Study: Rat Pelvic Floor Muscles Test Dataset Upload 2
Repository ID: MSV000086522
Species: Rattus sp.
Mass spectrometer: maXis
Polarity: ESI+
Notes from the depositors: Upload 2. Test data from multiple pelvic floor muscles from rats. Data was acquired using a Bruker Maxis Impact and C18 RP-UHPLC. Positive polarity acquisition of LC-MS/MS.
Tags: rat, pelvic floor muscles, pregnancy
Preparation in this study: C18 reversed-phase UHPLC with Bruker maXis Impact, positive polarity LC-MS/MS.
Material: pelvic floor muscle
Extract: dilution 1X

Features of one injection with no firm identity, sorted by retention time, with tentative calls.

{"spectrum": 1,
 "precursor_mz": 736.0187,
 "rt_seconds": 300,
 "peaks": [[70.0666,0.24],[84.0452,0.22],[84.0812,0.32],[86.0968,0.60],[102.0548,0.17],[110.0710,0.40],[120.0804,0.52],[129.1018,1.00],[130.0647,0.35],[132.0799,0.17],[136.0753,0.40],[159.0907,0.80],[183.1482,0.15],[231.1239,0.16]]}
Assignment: By mass alone: 136.0753 C8H10NO+, 132.0799 C9H10N+, 130.0647 C9H8N+, 110.0710 C5H8N3+, 102.0548 C4H8NO2+, 86.0968 C5H12N+, 84.0812 C5H10N+. Formula: undetermined. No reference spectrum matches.

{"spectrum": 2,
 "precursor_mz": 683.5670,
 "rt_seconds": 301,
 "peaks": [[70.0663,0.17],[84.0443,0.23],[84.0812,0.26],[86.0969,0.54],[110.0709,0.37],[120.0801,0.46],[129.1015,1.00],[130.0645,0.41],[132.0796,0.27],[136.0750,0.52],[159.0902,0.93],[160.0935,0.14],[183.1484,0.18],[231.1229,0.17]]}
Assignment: By mass alone: 132.0796 C9H10N+, 130.0645 C9H8N+, 110.0709 C5H8N3+, 86.0969 C5H12N+, 84.0812 C5H10N+, 84.0443 C4H6NO+. Formula: undetermined. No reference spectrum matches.

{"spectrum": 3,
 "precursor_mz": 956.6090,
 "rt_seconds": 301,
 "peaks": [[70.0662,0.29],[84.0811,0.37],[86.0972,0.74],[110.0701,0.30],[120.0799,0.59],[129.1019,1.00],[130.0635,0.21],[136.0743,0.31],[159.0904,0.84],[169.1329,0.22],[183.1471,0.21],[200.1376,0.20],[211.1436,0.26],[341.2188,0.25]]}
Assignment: By mass alone: 169.1329 C9H17N2O+, 84.0811 C5H10N+. Formula: undetermined. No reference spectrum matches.

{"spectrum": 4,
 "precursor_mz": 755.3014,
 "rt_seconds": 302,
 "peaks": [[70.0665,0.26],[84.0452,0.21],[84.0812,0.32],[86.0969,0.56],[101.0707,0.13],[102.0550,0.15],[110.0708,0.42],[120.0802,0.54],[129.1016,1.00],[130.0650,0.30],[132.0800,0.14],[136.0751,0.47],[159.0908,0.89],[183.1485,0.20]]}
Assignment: Best ion formula, uncertain: C39H43N6O10+.
Peaks:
  84.0812: C5H10N+
  86.0969: C5H12N+
  101.0707: C4H9N2O+
  102.0550: C4H8NO2+
  110.0708: C5H8N3+
  130.0650: C9H8N+
  132.0800: C9H10N+
  136.0751: C8H10NO+

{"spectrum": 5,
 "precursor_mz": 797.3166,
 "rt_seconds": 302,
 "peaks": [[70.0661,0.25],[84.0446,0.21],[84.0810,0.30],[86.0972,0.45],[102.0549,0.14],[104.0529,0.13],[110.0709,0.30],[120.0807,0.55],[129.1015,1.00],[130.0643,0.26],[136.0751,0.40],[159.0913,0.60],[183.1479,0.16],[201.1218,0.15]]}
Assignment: By mass alone: 130.0643 C9H8N+, 110.0709 C5H8N3+, 102.0549 C4H8NO2+, 84.0810 C5H10N+, 84.0446 C4H6NO+. Formula: undetermined. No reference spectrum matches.

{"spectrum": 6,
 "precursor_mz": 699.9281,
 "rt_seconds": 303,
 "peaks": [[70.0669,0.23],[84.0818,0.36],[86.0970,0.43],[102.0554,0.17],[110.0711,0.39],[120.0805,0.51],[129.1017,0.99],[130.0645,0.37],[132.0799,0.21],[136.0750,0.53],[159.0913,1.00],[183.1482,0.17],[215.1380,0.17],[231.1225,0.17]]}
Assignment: By mass alone: 132.0799 C9H10N+, 130.0645 C9H8N+, 102.0554 C4H8NO2+. Formula: undetermined. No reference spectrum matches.

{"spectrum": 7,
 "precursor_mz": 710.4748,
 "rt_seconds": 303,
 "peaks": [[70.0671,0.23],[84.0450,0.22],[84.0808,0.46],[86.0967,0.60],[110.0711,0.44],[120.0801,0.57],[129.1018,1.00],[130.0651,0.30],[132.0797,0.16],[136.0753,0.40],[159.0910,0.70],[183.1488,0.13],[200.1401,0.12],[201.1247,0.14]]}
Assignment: By mass alone: 136.0753 C8H10NO+, 132.0797 C9H10N+, 130.0651 C9H8N+, 86.0967 C5H12N+, 84.0808 C5H10N+. Formula: undetermined. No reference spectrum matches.

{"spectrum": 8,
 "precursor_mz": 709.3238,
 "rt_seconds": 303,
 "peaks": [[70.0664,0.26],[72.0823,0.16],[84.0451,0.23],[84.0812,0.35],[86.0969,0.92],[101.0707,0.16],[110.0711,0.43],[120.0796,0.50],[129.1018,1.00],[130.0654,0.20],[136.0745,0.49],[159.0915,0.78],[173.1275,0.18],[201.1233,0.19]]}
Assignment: By mass alone: 130.0654 C9H8N+, 101.0707 C4H9N2O+, 86.0969 C5H12N+, 84.0812 C5H10N+. Formula: undetermined. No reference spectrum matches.

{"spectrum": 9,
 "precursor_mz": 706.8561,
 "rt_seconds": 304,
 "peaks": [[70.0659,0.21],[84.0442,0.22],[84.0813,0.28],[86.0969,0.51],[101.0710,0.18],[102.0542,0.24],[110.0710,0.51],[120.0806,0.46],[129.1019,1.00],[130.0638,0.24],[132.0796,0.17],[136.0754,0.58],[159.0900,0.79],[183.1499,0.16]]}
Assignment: By mass alone: 136.0754 C8H10NO+, 132.0796 C9H10N+, 110.0710 C5H8N3+, 102.0542 C4H8NO2+, 101.0710 C4H9N2O+, 86.0969 C5H12N+, 84.0813 C5H10N+, 84.0442 C4H6NO+. Formula: undetermined. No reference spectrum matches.

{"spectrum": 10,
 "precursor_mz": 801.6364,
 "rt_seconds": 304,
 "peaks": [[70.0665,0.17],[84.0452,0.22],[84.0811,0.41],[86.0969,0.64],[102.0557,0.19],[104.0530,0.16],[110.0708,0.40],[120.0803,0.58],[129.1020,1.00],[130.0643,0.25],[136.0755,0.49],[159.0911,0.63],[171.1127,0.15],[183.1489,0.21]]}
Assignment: By mass alone: 136.0755 C8H10NO+, 130.0643 C9H8N+, 110.0708 C5H8N3+, 86.0969 C5H12N+, 84.0811 C5H10N+. Formula: undetermined. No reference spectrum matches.

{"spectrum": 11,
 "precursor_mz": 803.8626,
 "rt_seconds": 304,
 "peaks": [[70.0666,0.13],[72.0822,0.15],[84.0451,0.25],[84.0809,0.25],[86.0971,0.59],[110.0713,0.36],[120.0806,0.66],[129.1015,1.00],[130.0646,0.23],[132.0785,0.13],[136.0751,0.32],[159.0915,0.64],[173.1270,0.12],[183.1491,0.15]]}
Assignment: By mass alone: 130.0646 C9H8N+, 84.0809 C5H10N+. Formula: undetermined. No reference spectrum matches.

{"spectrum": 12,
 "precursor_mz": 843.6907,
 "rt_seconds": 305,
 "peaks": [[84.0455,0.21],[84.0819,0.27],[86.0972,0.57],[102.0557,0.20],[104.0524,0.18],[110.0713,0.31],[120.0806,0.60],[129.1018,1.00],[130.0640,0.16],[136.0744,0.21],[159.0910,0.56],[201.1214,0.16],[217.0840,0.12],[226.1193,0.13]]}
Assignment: By mass alone: 130.0640 C9H8N+. Formula: undetermined. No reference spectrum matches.

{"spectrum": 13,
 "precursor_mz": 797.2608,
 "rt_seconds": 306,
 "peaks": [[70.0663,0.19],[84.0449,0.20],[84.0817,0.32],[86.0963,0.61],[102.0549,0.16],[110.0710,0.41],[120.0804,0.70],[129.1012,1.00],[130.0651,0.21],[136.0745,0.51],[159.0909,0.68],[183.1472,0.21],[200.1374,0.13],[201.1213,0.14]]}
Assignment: By mass alone: 130.0651 C9H8N+, 110.0710 C5H8N3+, 102.0549 C4H8NO2+, 86.0963 C5H12N+, 84.0449 C4H6NO+. Formula: undetermined. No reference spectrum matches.

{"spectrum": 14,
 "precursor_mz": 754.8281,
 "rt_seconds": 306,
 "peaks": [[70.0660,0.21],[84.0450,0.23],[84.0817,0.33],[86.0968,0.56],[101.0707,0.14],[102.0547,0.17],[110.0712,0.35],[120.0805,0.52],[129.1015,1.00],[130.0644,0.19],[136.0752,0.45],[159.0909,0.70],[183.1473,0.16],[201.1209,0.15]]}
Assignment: By mass alone: 136.0752 C8H10NO+, 130.0644 C9H8N+, 102.0547 C4H8NO2+, 101.0707 C4H9N2O+, 86.0968 C5H12N+. Formula: undetermined. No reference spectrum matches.

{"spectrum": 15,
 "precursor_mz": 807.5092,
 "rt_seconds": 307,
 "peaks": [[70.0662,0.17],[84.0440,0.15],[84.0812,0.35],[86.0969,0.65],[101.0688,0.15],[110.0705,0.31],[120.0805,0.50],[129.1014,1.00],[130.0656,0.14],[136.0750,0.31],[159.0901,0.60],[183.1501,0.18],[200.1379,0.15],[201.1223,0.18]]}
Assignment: By mass alone: 110.0705 C5H8N3+, 86.0969 C5H12N+, 84.0812 C5H10N+, 84.0440 C4H6NO+. Formula: undetermined. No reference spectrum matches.

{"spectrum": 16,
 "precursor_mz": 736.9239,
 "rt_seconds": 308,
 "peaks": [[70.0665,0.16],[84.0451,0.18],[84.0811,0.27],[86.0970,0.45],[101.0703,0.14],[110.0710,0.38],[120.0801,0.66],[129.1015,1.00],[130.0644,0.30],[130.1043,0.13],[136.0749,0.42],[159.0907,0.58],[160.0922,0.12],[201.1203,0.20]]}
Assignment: By mass alone: 130.0644 C9H8N+, 101.0703 C4H9N2O+, 84.0811 C5H10N+. Formula: undetermined. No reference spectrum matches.

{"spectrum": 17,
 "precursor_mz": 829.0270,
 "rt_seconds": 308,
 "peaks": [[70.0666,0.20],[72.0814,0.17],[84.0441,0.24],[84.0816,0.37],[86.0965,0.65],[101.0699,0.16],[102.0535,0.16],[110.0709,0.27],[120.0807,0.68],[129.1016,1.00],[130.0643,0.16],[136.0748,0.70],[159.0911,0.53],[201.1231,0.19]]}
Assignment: By mass alone: 130.0643 C9H8N+, 110.0709 C5H8N3+, 101.0699 C4H9N2O+, 86.0965 C5H12N+, 84.0441 C4H6NO+. Formula: undetermined. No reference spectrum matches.

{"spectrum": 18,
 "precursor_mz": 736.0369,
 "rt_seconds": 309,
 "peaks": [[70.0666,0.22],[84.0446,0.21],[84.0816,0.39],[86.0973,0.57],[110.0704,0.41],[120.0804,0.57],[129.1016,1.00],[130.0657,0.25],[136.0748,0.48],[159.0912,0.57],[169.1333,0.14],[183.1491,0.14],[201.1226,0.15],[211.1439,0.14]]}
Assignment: By mass alone: 169.1333 C9H17N2O+, 110.0704 C5H8N3+, 84.0446 C4H6NO+. Formula: undetermined. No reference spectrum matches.

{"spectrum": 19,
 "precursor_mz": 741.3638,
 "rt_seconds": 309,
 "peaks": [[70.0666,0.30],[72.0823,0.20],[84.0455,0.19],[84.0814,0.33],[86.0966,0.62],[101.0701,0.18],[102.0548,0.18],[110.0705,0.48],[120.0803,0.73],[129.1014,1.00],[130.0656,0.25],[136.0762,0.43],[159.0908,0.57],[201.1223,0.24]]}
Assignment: By mass alone: 110.0705 C5H8N3+, 102.0548 C4H8NO2+, 101.0701 C4H9N2O+, 86.0966 C5H12N+. Formula: undetermined. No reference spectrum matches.

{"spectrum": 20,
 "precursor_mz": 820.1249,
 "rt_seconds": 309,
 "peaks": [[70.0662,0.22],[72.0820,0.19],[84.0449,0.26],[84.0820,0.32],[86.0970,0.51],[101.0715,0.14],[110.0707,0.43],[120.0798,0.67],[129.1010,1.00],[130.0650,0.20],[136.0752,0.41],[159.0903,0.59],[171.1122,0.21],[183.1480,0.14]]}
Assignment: By mass alone: 136.0752 C8H10NO+, 130.0650 C9H8N+, 110.0707 C5H8N3+. Formula: undetermined. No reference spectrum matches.

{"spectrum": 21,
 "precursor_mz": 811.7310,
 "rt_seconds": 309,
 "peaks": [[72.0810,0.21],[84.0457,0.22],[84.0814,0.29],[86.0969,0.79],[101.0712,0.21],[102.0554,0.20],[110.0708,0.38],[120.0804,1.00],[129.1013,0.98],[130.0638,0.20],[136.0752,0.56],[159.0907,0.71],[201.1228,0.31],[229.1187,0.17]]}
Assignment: By mass alone: 136.0752 C8H10NO+, 110.0708 C5H8N3+, 102.0554 C4H8NO2+, 101.0712 C4H9N2O+, 86.0969 C5H12N+, 72.0810 C4H10N+. Formula: undetermined. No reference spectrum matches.

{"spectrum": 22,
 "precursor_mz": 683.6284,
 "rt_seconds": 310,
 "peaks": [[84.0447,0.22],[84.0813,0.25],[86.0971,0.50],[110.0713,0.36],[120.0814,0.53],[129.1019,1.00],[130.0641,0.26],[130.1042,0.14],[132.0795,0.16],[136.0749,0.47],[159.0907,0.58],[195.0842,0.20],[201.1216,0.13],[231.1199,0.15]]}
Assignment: By mass alone: 130.0641 C9H8N+, 84.0447 C4H6NO+. Formula: undetermined. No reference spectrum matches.

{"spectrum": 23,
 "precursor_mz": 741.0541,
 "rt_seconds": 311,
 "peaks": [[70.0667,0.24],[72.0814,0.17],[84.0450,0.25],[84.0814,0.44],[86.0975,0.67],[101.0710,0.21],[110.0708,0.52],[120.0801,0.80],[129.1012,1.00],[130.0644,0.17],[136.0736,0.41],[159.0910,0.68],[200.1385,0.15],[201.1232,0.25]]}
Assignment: By mass alone: 130.0644 C9H8N+, 110.0708 C5H8N3+, 101.0710 C4H9N2O+. Formula: undetermined. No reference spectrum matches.

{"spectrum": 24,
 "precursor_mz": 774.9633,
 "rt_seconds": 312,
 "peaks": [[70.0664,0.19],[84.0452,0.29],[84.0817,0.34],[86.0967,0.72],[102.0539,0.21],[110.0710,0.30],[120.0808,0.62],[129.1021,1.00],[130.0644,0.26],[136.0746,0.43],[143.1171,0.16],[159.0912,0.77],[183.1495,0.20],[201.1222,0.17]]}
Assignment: By mass alone: 130.0644 C9H8N+, 110.0710 C5H8N3+, 102.0539 C4H8NO2+, 86.0967 C5H12N+. Formula: undetermined. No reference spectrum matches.

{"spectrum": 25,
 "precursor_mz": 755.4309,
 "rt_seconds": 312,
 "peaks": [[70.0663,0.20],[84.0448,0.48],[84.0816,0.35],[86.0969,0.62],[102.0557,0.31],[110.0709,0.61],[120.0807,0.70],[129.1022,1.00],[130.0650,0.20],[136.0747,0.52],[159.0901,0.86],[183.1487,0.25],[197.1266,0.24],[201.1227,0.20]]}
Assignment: By mass alone: 130.0650 C9H8N+, 110.0709 C5H8N3+, 86.0969 C5H12N+, 84.0448 C4H6NO+. Formula: undetermined. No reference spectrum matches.

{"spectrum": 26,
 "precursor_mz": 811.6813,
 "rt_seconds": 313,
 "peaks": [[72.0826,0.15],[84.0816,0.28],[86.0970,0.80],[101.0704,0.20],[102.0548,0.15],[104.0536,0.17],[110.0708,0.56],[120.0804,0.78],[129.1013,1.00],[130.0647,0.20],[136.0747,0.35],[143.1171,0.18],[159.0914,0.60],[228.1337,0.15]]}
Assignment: By mass alone: 130.0647 C9H8N+, 110.0708 C5H8N3+, 102.0548 C4H8NO2+, 101.0704 C4H9N2O+, 86.0970 C5H12N+. Formula: undetermined. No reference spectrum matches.

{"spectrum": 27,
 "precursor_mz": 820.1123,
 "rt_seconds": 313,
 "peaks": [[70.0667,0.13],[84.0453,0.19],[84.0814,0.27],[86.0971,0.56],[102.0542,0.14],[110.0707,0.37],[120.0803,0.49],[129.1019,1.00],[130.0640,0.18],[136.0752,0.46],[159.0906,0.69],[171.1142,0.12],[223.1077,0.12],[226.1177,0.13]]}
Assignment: By mass alone: 136.0752 C8H10NO+, 130.0640 C9H8N+, 110.0707 C5H8N3+, 102.0542 C4H8NO2+. Formula: undetermined. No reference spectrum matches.

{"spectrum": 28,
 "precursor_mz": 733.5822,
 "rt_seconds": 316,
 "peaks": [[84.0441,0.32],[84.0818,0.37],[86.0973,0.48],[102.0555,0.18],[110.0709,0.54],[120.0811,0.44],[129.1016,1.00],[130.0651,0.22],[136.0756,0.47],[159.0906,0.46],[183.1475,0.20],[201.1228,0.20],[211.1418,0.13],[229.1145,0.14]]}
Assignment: By mass alone: 136.0756 C8H10NO+, 130.0651 C9H8N+, 110.0709 C5H8N3+, 84.0441 C4H6NO+. Formula: undetermined. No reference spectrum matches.

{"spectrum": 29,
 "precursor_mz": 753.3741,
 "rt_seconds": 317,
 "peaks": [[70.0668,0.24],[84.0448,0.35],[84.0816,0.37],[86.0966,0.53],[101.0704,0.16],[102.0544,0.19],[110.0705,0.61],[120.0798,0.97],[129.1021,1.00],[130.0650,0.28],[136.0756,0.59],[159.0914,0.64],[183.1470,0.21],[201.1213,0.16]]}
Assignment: By mass alone: 136.0756 C8H10NO+, 130.0650 C9H8N+, 110.0705 C5H8N3+, 102.0544 C4H8NO2+, 101.0704 C4H9N2O+, 86.0966 C5H12N+, 84.0448 C4H6NO+. Formula: undetermined. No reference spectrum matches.
